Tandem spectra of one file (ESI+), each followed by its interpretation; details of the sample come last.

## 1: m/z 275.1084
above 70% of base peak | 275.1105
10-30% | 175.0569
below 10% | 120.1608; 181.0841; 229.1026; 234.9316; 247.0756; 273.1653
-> Neutral losses: C2H4 to 247.0756, CH2O2 to 229.1026. No confident formula. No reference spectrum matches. Eluted at 119 s.

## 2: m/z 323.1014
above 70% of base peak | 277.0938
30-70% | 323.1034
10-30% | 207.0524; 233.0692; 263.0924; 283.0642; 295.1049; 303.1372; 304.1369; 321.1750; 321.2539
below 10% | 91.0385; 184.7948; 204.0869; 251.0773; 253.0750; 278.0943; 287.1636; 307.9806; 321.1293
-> Neutral losses: CO to 295.1049. By mass alone: 91.0385 C3H7O3+. No confident formula. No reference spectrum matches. Eluted at 125 s.

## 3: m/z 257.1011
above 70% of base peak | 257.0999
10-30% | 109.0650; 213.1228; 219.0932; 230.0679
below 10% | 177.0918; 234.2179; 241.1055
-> Ion formula probably C10H18NaO6+. Another ion of the same compound would help confirm this. Eluted at 145 s.

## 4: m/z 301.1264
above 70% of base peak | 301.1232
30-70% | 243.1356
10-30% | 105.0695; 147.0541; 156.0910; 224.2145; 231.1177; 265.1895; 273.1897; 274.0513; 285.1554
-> The ion is C12H22NaO7+. Another ion of the same compound would help confirm this. Eluted at 155 s.

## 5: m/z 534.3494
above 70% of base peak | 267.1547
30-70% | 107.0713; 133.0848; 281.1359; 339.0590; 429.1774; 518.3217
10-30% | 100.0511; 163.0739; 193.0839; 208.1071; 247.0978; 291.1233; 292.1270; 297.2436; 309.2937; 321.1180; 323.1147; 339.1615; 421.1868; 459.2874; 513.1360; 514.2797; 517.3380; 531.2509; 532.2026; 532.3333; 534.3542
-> Ion formula probably C23H52NO12+. A better scan would help confirm this. Much of the strong signal is not assigned to this ion. Eluted at 186 s.

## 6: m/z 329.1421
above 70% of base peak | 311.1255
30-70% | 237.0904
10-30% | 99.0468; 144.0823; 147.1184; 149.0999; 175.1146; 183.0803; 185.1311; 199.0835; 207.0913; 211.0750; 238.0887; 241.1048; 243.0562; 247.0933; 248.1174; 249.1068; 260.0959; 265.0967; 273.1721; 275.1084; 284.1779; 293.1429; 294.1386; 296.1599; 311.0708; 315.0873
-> No confident formula. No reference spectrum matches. Eluted at 193 s.

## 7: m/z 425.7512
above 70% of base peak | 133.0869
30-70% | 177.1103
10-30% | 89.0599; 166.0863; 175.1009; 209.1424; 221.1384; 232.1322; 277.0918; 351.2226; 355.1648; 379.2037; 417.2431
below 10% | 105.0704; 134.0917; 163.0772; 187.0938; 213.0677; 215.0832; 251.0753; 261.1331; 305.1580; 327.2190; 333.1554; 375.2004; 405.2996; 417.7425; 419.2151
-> By mass alone: 105.0704 C8H9+, 89.0599 C4H9O2+. No confident formula. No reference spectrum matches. Eluted at 205 s.

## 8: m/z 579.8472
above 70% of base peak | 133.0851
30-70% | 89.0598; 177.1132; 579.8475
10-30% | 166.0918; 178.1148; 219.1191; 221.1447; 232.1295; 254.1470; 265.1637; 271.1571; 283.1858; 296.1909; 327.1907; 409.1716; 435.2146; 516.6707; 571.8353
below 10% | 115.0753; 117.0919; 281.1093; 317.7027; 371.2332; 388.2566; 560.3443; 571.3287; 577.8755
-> By mass alone: 117.0919 C6H13O2+, 89.0598 C4H9O2+. No confident formula. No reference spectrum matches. Eluted at 222 s.

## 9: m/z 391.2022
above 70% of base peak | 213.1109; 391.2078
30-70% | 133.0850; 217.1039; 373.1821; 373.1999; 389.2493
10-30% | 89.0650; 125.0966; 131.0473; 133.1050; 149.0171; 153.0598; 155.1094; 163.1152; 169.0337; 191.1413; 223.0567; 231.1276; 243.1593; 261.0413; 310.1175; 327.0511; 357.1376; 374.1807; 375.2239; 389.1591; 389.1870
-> By mass alone: 125.0966 C8H13O+. No confident formula. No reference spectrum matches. Eluted at 226 s.

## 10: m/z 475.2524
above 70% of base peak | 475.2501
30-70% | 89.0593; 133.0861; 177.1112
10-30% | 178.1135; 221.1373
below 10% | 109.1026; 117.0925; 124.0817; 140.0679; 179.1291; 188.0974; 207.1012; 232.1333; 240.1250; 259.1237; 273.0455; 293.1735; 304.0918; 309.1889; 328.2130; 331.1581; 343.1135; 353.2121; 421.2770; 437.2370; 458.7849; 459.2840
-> By mass alone: 89.0593 C4H9O2+. No confident formula. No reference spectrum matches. Eluted at 232 s.

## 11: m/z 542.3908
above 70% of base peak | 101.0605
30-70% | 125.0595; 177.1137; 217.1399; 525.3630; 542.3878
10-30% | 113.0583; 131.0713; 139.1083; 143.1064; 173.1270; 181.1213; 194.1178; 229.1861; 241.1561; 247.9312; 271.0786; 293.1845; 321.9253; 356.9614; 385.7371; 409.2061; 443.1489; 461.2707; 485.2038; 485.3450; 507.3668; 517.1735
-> Neutral losses: NH3 to 525.3630. By mass alone: 101.0605 C5H9O2+. No confident formula. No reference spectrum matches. Eluted at 312 s.

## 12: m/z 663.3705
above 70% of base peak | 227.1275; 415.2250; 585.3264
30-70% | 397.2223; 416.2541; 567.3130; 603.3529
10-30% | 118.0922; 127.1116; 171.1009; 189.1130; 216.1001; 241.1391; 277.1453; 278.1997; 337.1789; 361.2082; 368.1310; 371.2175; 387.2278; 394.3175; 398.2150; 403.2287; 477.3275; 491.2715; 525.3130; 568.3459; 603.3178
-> Neutral losses: C2H4O2 to 603.3529, C6H6 to 585.3264. No confident formula. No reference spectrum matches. Eluted at 319 s.

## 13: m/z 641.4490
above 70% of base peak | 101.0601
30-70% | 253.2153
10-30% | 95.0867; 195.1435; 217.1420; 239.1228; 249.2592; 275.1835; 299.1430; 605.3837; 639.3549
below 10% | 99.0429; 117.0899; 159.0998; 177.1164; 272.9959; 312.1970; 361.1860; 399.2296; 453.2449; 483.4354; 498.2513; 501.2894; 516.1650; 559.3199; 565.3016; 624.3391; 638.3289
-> No confident formula. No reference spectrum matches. Eluted at 346 s.

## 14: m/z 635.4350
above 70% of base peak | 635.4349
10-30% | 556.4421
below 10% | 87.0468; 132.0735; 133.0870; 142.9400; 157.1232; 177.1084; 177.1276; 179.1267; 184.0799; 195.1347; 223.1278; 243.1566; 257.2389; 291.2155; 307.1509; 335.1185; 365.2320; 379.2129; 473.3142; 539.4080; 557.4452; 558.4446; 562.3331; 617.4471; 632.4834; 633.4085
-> Ion formula probably C31H64NaO11+. Another ion of the same compound would help confirm this. Eluted at 375 s.

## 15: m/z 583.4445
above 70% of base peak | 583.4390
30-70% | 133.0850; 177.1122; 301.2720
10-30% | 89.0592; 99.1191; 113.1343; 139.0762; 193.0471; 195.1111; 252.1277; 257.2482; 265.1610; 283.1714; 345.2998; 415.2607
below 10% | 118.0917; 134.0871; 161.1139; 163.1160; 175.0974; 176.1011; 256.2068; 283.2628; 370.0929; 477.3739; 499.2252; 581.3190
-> [M+H]+ of C30H62O10; a weak lead is Polidocanol, CCCCCCCCCCCCOCCOCCOCCOCCOCCOCCOCCOCCOCCO or something close to it. Eluted at 394 s.

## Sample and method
Species: Homo sapiens
Acquired on: maXis
Preparation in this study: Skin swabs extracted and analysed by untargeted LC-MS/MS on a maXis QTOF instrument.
Material: skin swab
Clinical group: psoriasis
Dataset: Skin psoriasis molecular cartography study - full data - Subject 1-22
Keywords: Skin, Psoriasis
Accession: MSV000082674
